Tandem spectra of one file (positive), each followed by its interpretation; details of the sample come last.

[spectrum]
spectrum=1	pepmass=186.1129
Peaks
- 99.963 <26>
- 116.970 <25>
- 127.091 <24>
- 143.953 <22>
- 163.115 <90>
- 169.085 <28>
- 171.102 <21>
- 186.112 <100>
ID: Losses from the precursor: NH3 to 169.085. By mass alone: 171.102 C9H15O3+. RT = 2.4 min

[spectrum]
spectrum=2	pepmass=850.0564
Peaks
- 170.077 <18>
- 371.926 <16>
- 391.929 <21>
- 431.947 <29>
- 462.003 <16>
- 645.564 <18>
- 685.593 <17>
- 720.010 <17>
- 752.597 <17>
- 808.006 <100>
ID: Losses from the precursor: C3H6 to 808.006. RT = 2.9 min

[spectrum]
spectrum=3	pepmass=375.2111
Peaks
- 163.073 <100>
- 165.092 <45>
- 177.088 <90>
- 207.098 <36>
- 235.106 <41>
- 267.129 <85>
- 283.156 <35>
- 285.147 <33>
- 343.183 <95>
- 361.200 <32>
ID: Losses from the precursor: CH4O to 343.183. RT = 3.0 min

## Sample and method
Organism or sample type: Homo sapiens
Acquired on: maXis
Run details: method: C18 reverse phase, ESI positive, maXis; clinical group: healthy, caries free; extract: methanol-water (4:1); material: saliva; dentition stage: Primary
Study: Children Saliva
Repository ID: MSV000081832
